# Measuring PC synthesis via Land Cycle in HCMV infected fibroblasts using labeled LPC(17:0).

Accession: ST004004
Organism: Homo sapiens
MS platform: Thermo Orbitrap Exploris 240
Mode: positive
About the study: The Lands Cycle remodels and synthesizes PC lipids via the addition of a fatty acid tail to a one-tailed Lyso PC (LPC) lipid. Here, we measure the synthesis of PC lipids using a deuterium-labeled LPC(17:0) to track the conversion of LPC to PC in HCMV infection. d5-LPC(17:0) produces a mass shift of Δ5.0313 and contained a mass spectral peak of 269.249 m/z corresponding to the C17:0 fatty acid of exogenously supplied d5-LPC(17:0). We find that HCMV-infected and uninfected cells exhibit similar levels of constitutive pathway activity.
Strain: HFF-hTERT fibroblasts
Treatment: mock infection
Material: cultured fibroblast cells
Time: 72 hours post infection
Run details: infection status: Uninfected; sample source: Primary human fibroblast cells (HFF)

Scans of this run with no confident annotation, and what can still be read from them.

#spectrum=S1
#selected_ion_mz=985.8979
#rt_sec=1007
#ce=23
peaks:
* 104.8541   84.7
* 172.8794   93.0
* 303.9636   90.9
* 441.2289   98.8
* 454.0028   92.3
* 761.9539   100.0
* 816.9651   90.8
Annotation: Tentative composition C63H118NO6+. What was isolated is the M+1 isotope of that ion.

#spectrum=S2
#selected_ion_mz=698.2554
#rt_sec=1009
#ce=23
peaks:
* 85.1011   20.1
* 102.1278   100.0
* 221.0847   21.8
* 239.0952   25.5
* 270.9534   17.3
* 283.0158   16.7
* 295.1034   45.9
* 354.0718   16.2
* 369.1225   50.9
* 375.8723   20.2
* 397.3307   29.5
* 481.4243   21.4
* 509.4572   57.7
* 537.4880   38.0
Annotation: No annotation. The spectrum may be mixed.

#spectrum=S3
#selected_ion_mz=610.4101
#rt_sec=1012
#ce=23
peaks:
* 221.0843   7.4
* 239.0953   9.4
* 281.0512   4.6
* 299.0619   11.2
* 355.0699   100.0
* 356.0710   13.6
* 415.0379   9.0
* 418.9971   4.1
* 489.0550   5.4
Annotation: Reads as siloxane background ion. (p = 0.95) The spectrum may be mixed.

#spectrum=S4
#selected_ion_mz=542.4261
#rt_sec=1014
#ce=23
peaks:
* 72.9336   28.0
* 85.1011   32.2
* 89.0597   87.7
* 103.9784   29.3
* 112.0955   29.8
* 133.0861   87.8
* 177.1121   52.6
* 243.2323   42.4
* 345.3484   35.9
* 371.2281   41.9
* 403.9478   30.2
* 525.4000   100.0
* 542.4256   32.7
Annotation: Tentatively CCCCCCCCCCCOCCOCCOCCOCCOCCOCCOCCOCCO or a related isomer (C27H56O9, [M+NH4]+). Class: Organooxygen compounds. (p = 0.50).
Peak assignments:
542.4256 = precursor
525.4000 = C27H57O9+ (NH3 lost)
371.2281 = C16H35O9+
243.2323 = C15H31O2+
177.1121 = C8H17O4+
133.0861 = C6H13O3+
89.0597 = C4H9O2+
85.1011 = C6H13+
Chance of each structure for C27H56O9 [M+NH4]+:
CCCCCCCCCCCOCCOCCOCCOCCOCCOCCOCCOCCO (47%)
none of these (53%)

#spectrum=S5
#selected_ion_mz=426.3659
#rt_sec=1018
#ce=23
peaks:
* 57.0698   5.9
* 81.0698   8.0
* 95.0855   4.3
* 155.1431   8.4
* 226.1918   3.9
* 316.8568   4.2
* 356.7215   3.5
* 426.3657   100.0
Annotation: Composition C26H49O4+; not identified further. What was isolated is the M+1 isotope of that ion. (p = 0.98)

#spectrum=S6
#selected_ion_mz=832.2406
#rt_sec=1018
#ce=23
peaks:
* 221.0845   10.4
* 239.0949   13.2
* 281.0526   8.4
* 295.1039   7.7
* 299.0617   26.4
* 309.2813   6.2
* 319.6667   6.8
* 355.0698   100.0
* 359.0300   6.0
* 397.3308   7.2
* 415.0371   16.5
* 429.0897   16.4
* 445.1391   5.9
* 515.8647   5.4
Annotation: Reads as siloxane background ion. (p = 0.95)

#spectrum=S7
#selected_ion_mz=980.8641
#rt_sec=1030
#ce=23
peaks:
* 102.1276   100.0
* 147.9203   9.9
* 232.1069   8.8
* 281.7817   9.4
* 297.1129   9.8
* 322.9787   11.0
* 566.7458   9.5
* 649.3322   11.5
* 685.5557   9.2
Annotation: Tentative composition C63H114NO6+. (p = 0.74).
Peak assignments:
297.1129 = C18H17O4+

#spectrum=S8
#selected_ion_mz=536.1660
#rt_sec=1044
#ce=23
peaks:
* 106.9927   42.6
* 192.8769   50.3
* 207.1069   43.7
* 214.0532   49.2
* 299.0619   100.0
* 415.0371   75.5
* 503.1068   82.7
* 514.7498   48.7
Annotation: Reads as siloxane background ion. A better scan would help confirm this. (p = 0.93) The spectrum may be mixed.

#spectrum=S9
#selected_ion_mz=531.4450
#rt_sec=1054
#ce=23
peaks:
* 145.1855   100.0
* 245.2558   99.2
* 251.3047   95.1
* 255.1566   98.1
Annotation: Tentative composition C30H60NO6+. What was isolated is the M+1 isotope of that ion.

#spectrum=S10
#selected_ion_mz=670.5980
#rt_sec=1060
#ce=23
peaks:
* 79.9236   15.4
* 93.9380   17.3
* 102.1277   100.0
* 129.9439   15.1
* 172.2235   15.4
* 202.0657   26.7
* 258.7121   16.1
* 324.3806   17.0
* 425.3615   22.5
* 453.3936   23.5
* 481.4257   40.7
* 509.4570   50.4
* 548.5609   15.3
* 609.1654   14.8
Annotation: Composition C40H80NO6+; not identified further. Class: Glycerolipids. A better scan would help confirm this. (p = 0.97).
Peak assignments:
509.4570 = C32H61O4+
481.4257 = C30H57O4+
453.3936 = C28H53O4+
425.3615 = C26H49O4+

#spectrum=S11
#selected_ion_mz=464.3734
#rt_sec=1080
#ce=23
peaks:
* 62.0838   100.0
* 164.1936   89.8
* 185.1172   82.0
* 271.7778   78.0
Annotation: Tentative composition C28H50NO4+. Some main peaks are unassigned, so the spectrum may be mixed. The spectrum may be mixed.

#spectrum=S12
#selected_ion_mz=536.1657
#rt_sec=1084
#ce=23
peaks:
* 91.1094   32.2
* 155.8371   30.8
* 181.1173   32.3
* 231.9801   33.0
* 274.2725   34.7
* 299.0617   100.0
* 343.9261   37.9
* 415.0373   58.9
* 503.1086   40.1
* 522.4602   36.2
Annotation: Reads as siloxane background ion. A better scan would help confirm this. (p = 0.93) The spectrum may be mixed.

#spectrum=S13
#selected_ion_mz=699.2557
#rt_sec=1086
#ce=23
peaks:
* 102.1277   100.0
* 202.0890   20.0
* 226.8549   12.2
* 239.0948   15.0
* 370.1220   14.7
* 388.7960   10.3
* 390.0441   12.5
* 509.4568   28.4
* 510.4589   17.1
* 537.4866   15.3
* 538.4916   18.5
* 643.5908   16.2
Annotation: Ranked ion formulas (unconfirmed): C39H43N2O6S2+ (48% of fragment height). The spectrum may be mixed.

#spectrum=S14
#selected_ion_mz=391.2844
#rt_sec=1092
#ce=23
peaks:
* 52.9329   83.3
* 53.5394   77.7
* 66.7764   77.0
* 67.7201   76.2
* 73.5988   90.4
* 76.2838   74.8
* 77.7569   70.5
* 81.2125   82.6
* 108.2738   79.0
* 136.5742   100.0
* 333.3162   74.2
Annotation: Composition C24H39O4+; not identified further. This ion alone may not settle the call. Some main peaks are unassigned, so the spectrum may be mixed.

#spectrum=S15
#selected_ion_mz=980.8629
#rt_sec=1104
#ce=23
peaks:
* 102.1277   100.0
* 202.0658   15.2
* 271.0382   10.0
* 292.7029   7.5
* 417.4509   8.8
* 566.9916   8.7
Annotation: Tentative composition C63H114NO6+. (p = 0.63).
Peak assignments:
202.0658 = C15H8N+

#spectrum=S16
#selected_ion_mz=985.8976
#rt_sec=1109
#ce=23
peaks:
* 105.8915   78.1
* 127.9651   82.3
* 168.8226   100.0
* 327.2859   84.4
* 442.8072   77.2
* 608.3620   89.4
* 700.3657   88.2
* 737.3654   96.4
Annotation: Tentative composition C63H118NO6+. What was isolated is the M+1 isotope of that ion.

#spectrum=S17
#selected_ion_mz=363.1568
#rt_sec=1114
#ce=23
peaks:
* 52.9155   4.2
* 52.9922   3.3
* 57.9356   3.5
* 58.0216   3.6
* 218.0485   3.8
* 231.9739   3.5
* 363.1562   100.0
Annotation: Composition C21H24NaO4+; not identified further. This ion alone may not settle the call.

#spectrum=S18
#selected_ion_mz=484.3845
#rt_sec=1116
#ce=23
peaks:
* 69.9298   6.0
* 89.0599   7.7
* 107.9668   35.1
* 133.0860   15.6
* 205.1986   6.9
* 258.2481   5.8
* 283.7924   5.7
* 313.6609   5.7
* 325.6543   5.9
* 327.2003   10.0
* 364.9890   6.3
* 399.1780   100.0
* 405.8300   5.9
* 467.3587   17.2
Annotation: Ion C24H54NO8+, likely [M+NH4]+ of C24H50O8; structure open. The spectrum may be mixed.

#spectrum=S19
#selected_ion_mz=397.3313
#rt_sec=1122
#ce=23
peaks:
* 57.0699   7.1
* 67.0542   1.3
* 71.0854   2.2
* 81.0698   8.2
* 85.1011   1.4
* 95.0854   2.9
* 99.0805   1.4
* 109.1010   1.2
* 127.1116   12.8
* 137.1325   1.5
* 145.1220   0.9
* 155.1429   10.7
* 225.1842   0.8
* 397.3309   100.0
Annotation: Composition C24H45O4+; not identified further. Class: Fatty Acyls. (p = 0.99).
Peak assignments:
397.3309 = precursor
225.1842 = C14H25O2+
155.1429 = C10H19O+
145.1220 = C8H17O2+
137.1325 = C10H17+
127.1116 = C8H15O+
109.1010 = C8H13+
99.0805 = C6H11O+
95.0854 = C7H11+
85.1011 = C6H13+
81.0698 = C6H9+
71.0854 = C5H11+
67.0542 = C5H7+
57.0699 = C4H9+
Chance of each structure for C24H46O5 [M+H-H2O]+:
[2-(hydroxymethyl)-2-(octanoyloxymethyl)butyl] decanoate, CCCCCCCCCC(=O)OCC(CC)(CO)COC(=O)CCCCCCC (18%)
none of these (82%)

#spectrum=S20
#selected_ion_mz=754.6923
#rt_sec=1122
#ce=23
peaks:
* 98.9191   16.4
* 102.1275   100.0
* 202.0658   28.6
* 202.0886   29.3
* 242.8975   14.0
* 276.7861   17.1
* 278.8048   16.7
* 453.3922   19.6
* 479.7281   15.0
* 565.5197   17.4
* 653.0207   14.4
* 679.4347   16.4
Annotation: Composition C46H92NO6+; not identified further.

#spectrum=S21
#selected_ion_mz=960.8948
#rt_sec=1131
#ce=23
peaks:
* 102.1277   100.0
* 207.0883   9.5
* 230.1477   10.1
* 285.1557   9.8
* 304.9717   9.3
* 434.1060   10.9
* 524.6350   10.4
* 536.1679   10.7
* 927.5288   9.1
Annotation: Tentative composition C61H118NO6+. A better scan would help confirm this. (p = 0.80)

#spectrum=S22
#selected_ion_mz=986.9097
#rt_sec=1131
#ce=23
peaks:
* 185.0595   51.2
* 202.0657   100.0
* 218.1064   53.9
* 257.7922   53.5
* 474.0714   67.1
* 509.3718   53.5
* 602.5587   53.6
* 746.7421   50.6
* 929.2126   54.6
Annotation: Tentative composition C63H120NO6+.

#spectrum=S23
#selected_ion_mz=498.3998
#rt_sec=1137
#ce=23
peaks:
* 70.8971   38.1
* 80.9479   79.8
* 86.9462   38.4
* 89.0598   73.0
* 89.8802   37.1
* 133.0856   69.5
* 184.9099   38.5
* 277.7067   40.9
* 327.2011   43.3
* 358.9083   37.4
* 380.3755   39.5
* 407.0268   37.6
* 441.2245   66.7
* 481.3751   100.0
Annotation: Composition C25H56NO8+; not identified further. A better scan would help confirm this.

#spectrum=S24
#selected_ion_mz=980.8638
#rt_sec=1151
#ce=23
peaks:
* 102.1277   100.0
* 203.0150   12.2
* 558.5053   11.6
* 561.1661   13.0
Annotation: Tentative composition C63H114NO6+. (p = 0.81)

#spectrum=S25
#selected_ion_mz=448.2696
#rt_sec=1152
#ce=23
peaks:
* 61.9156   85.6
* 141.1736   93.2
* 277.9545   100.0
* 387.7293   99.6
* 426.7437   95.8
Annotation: Tentative composition C25H38NO6+. A better scan would help confirm this. Some main peaks are unassigned, so the spectrum may be mixed.

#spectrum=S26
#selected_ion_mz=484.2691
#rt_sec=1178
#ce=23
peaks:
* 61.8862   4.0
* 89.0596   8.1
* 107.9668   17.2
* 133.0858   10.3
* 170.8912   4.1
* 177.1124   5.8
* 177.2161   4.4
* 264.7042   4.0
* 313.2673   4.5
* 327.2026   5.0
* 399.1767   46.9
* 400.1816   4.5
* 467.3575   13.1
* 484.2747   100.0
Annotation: No confident match or formula.

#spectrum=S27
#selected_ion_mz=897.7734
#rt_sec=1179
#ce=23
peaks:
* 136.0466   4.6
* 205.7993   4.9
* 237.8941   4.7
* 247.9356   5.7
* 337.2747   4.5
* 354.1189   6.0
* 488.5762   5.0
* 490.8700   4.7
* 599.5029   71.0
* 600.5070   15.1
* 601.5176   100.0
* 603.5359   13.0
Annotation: Tentative composition C57H102NO6+.

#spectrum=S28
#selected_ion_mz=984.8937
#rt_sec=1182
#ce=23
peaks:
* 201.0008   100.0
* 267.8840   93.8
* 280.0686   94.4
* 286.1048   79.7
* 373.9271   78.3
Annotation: Tentative composition C63H118NO6+. A better scan would help confirm this. Some main peaks are unassigned, so the spectrum may be mixed.

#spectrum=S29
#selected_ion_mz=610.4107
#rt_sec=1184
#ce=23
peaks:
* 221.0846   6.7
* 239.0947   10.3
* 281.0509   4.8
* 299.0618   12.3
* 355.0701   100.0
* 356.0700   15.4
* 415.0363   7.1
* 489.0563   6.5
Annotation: Reads as siloxane background ion. (p = 0.95) The spectrum may be mixed.
